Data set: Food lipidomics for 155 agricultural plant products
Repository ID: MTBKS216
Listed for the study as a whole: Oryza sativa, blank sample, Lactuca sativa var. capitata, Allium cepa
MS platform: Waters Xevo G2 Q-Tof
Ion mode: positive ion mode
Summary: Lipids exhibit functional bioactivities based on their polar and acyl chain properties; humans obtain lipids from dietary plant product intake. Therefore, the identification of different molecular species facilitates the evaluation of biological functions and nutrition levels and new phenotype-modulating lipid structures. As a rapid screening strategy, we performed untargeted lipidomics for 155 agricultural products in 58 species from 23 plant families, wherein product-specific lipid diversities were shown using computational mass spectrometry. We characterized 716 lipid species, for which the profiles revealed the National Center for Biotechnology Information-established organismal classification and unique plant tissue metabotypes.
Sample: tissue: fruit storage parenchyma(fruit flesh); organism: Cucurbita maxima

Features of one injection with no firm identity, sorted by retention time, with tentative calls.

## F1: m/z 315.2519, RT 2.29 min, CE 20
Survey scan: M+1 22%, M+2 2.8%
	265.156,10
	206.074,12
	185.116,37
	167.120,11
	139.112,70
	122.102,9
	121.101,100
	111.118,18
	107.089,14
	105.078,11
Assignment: Likely formula C18H34O4 ([M+H]+, ion C18H35O4+). This scan alone may not settle the call.
Structure candidates for C18H34O4 [M+H]+, most likely first: Dibutyl sebacate, CCCCOC(=O)CCCCCCCCC(=O)OCCCC (19%) | 10-octoxy-10-oxodecanoic acid, CCCCCCCCOC(=O)CCCCCCCCC(=O)O (3%) | something else (78%)

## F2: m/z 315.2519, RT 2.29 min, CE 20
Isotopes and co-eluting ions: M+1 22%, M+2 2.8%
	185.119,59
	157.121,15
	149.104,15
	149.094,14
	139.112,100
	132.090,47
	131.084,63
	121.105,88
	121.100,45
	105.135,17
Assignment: Ion formula C18H35O4+; adduct and structure open. This scan alone may not settle the call. Much of the strong signal is not assigned to this ion.

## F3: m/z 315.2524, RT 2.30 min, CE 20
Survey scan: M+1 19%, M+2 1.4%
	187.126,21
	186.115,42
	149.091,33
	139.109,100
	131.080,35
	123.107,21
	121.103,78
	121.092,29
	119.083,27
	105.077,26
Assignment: Ion formula C18H35O4+; adduct and structure open. Much of the strong signal is not assigned to this ion.

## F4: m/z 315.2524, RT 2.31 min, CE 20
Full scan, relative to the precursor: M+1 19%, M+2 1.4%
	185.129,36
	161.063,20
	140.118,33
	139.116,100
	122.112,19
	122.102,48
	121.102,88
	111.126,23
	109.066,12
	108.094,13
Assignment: Ion formula probably C18H35O4+. Much of the strong signal is not assigned to this ion.

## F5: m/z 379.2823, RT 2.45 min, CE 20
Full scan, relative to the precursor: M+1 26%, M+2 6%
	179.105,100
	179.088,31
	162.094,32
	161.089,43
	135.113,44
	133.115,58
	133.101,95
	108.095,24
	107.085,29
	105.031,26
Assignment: Fragments with one fitting formula: 133.101 C10H13+, 107.085 C8H11+. No formula scored well. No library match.

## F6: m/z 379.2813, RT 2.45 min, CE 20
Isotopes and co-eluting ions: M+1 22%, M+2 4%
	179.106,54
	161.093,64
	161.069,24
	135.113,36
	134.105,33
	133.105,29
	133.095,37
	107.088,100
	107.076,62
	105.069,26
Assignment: No formula scored well. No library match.

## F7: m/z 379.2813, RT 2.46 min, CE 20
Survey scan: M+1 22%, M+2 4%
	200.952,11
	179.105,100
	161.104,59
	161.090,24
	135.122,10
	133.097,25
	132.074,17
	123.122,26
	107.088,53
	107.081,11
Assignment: Fragments with one fitting formula: 133.097 C5H13N2O2+, 107.081 C3H11N2O2+. No formula scored well. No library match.

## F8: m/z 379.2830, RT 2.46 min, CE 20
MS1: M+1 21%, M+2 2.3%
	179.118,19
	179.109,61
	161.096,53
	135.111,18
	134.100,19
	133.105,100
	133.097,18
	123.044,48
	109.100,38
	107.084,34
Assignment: Fragments with one fitting formula: 133.097 C5H13N2O2+. No formula scored well. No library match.

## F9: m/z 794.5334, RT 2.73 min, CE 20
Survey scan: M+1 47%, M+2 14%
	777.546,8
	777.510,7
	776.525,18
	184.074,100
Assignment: Mass differences fit H2O to 776.525. Likely the lipid PC 36:6;O (C44H76NO9P, [M+H]+).

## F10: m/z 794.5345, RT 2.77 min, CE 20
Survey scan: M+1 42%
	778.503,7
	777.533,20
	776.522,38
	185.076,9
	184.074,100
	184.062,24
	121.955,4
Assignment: Mass differences fit H2O to 776.522. Likely the lipid PC 36:6;O (C44H76NO9P, [M+H]+).

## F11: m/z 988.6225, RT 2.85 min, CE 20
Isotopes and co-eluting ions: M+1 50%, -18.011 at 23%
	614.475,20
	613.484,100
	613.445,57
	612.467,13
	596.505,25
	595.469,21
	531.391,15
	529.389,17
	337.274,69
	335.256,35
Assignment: No formula scored well. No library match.

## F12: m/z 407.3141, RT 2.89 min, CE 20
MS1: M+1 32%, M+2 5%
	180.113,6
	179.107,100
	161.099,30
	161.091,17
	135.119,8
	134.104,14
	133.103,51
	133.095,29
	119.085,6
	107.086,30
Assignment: Ion formula probably C25H43O4+. This scan alone may not settle the call. Much of the strong signal is not assigned to this ion.

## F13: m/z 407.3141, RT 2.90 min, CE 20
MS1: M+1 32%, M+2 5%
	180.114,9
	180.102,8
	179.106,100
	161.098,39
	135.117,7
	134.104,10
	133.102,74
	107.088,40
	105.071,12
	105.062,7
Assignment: Ion formula probably C25H43O4+. This scan alone may not settle the call.

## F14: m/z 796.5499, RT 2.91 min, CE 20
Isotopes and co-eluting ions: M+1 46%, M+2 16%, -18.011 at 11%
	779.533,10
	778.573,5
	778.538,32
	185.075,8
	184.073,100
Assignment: Mass differences fit H2O to 778.538. Assigned ions: 778.538 C44H77NO8P+, 184.073 C5H15NO4P+. Likely the lipid PC 36:5;O (C44H78NO9P, [M+H]+).

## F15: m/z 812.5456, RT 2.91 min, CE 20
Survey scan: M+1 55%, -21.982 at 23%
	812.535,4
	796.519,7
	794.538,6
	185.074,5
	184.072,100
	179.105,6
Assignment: Ion formula probably C44H79NO10P+. This scan alone may not settle the call.

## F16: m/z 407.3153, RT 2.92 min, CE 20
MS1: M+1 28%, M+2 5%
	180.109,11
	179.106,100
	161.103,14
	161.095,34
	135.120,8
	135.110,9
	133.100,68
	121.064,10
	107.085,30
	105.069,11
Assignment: Ion formula probably C25H43O4+. This scan alone may not settle the call.

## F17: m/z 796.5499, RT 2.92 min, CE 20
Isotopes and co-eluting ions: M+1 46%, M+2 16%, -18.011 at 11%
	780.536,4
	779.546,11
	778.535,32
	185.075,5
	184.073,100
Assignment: Peaks explained: 778.535 C44H77NO8P+, 184.073 C5H15NO4P+. Likely the lipid PC 36:5;O (C44H78NO9P, [M+H]+).

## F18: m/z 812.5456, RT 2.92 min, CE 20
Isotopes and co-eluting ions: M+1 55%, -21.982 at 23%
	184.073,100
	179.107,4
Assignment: Assigned ions: 184.073 C5H15NO4P+, 179.107 C11H15O2+. Ion formula probably C44H79NO10P+. Likely class: Glycerophospholipids.

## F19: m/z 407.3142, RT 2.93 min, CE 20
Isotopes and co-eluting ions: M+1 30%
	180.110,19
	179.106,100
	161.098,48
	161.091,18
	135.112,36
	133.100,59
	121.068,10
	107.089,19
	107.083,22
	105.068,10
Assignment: Ion formula probably C25H43O4+. This scan alone may not settle the call. Much of the strong signal is not assigned to this ion.

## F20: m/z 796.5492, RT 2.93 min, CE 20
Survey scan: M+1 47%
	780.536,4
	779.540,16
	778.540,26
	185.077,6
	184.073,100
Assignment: Mass differences fit H2O to 778.540. Peaks explained: 778.540 C44H77NO8P+, 184.073 C5H15NO4P+. Likely the lipid PC 36:5;O (C44H78NO9P, [M+H]+).

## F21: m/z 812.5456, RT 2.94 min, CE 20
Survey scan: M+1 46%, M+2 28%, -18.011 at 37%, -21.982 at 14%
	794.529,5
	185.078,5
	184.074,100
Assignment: Ion formula probably C44H79NO10P+. This scan alone may not settle the call.

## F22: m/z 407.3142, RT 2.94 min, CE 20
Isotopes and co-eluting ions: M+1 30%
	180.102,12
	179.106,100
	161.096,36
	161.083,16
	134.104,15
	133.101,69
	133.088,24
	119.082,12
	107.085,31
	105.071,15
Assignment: Likely formula C25H42O4 ([M+H]+, ion C25H43O4+).
Structure candidates for C25H42O4 [M+H]+, most likely first: CCCCCCCCCCCCCC(=O)OC1CC(C)(C)C2=CC(=O)OC2(C)C1 (in silico) (21%) | something else (79%)

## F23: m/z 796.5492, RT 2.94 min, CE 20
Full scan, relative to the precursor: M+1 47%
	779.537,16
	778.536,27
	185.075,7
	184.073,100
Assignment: Peaks explained: 778.536 C44H77NO8P+, 184.073 C5H15NO4P+. Likely the lipid PC 36:5;O (C44H78NO9P, [M+H]+).

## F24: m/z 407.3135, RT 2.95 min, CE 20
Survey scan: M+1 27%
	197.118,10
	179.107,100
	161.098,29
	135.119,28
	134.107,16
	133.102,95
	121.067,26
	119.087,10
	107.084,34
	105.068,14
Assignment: Ion formula probably C25H43O4+. This scan alone may not settle the call.

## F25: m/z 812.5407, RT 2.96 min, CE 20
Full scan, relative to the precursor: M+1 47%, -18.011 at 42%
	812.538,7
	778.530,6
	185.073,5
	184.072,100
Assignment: Likely the lipid PC 36:5;O2 (C44H78NO10P, [M+H]+).

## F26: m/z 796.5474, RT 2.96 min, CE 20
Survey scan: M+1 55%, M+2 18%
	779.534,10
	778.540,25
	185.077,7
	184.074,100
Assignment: Mass differences fit H2O to 778.540. Main product ions: 778.540 C44H77NO8P+, 184.074 C5H15NO4P+. Likely the lipid PC 36:5;O (C44H78NO9P, [M+H]+).

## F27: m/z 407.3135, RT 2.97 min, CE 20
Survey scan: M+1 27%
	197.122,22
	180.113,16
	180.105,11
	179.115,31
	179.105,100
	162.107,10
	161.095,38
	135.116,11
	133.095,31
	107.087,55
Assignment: Ion formula C25H43O4+; adduct and structure open. This scan alone may not settle the call.

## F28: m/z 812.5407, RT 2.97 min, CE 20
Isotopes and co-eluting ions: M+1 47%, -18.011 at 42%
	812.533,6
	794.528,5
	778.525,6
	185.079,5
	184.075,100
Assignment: Peaks explained: 794.528 C44H77NO9P+, 184.075 C12H10NO+. Likely the lipid PC 36:5;O2 (C44H78NO10P, [M+H]+).

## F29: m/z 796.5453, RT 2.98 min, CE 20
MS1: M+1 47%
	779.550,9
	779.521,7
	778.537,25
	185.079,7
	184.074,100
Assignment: Mass differences fit H2O to 778.537. Peaks explained: 779.521 C44H76O9P+, 778.537 C44H77NO8P+, 184.074 C5H15NO4P+. Likely the lipid PC 36:5;O (C44H78NO9P, [M+H]+).

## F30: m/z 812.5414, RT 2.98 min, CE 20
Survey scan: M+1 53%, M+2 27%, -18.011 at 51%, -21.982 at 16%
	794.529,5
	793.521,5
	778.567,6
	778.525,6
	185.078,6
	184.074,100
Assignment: Fragment formulas: 794.529 C44H77NO9P+, 184.074 C5H15NO4P+. Likely the lipid PC 36:5;O2 (C44H78NO10P, [M+H]+).

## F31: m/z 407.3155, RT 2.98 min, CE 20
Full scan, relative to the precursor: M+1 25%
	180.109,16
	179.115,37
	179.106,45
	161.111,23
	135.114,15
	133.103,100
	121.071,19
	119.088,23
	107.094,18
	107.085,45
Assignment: Fragments: 179.106 C11H15O2+, 107.085 C8H11+. Ion formula probably C25H43O4+. Much of the strong signal is not assigned to this ion.

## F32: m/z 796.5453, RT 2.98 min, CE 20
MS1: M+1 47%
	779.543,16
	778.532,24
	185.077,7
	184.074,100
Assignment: Likely the lipid PC 36:5;O (C44H78NO9P, [M+H]+).

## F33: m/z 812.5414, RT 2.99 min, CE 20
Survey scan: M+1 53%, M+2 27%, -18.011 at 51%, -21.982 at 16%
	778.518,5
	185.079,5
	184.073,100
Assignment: Likely formula C44H78NO10P ([M+H]+, ion C44H79NO10P+). Likely class: Glycerophospholipids.

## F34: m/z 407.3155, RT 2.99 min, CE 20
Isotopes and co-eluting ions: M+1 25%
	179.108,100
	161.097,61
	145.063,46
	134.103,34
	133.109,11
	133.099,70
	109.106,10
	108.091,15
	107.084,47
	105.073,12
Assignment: Fragments: 161.097 C11H13O+, 107.084 C8H11+. Ion formula probably C25H43O4+.
